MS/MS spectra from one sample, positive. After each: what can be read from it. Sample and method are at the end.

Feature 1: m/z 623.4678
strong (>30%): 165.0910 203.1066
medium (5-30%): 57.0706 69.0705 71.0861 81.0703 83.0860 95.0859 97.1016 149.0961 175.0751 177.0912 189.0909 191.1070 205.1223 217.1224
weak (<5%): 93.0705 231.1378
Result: Small ions: 97.1016 C7H13+, 83.0860 C6H11+, 81.0703 C6H9+, 71.0861 C5H11+, 69.0705 C5H9+, 57.0706 C4H9+. Elutes at 9.9 min.

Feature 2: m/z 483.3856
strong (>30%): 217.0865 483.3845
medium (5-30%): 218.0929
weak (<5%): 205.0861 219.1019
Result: Unassigned. Elutes at 10.9 min.

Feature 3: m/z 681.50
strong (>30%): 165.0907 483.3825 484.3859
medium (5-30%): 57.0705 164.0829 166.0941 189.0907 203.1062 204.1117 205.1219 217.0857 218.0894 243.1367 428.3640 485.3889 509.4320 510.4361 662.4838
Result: Small ions: 57.0705 C4H9+. Elutes at 11.0 min.

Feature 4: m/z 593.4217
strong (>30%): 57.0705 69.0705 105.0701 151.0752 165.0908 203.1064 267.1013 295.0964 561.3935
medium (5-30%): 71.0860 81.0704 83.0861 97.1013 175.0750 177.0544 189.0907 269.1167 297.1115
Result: Small ions: 97.1013 C7H13+, 83.0861 C6H11+, 81.0704 C6H9+, 71.0860 C5H11+, 69.0705 C5H9+, 57.0705 C4H9+. Elutes at 9.3 min.

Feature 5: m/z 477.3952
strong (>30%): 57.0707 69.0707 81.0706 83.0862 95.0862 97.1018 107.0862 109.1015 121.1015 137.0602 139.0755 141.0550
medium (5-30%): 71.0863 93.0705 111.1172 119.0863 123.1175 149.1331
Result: Small ions: 149.1331 C11H17+, 107.0862 C8H11+, 97.1018 C7H13+, 95.0862 C7H11+, 83.0862 C6H11+, 81.0706 C6H9+, 69.0707 C5H9+, 57.0707 C4H9+. Elutes at 9.6 min.

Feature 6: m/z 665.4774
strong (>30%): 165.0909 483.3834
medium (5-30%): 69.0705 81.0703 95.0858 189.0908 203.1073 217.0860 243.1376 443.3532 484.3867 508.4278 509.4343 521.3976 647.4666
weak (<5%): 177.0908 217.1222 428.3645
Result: Small ions: 69.0705 C5H9+. Elutes at 10.6 min.

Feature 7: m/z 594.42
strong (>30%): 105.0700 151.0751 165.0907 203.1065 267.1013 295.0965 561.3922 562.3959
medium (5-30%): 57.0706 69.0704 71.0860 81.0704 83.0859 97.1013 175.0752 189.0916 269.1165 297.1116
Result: Small ions: 97.1013 C7H13+, 83.0859 C6H11+, 81.0704 C6H9+, 71.0860 C5H11+, 69.0704 C5H9+, 57.0706 C4H9+. Elutes at 9.3 min.

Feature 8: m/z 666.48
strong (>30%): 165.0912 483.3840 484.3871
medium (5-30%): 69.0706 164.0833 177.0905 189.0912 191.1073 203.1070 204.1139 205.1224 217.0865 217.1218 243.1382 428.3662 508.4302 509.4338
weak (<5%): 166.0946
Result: Small ions: 69.0706 C5H9+. Elutes at 10.5 min.

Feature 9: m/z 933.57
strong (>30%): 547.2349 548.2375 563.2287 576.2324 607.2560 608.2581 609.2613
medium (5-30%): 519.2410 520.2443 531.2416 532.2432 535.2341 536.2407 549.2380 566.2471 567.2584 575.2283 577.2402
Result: No annotation. Elutes at 10.8 min.

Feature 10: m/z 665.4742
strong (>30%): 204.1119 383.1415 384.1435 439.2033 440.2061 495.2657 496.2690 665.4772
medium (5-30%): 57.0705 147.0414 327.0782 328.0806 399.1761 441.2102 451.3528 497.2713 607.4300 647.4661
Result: Small ions: 57.0705 C4H9+. Elutes at 10.0 min.

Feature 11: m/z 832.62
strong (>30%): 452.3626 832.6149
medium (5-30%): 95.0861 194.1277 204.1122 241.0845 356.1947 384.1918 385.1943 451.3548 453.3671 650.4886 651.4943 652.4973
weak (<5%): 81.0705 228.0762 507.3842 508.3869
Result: Small ions: 95.0861 C7H11+, 81.0705 C6H9+. Elutes at 10.2 min.

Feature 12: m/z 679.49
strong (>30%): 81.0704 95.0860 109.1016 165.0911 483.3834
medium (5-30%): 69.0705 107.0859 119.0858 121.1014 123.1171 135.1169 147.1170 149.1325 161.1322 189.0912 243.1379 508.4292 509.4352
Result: Small ions: 95.0860 C7H11+, 81.0704 C6H9+, 69.0705 C5H9+. Elutes at 10.8 min.

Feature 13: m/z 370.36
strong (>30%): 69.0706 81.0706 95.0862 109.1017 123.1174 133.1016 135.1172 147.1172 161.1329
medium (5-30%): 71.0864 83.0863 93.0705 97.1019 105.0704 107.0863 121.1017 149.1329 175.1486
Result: Small ions: 109.1017 C8H13+, 107.0863 C8H11+, 97.1019 C7H13+, 95.0862 C7H11+, 83.0863 C6H11+, 81.0706 C6H9+, 71.0864 C5H11+, 69.0706 C5H9+. Elutes at 9.7 min.

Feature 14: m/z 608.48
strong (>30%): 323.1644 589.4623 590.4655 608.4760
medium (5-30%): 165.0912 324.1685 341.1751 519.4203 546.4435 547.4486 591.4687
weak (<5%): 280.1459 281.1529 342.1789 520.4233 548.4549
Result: No confident match or formula. Elutes at 10.3 min.

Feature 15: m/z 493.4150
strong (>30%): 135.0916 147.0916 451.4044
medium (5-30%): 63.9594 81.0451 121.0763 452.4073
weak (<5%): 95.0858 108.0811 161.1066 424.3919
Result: Unassigned. Elutes at 10.0 min.

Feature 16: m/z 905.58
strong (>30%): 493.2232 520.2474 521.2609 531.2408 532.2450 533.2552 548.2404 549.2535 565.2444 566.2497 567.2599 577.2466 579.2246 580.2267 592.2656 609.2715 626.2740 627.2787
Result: Unknown. Elutes at 9.9 min.

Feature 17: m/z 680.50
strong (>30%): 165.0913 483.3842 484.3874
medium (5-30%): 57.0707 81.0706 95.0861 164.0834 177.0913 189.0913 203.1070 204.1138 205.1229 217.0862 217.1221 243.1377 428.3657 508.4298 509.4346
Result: Small ions: 95.0861 C7H11+, 81.0706 C6H9+, 57.0707 C4H9+. Elutes at 10.9 min.

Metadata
Organism: Euphorbiaceae
Instrument: Q-Exactive Plus
Study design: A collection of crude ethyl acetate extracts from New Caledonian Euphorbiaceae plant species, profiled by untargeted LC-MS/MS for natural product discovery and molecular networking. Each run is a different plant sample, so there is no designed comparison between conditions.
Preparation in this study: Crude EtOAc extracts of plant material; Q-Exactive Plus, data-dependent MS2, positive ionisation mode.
Setting: New Caledonia
Extract: ethyl acetate
Material: plant crude extract
Method: Q-Exactive Plus, ddMS2, positive mode
Study: New Caledonian Euphorbiaceae part1
MassIVE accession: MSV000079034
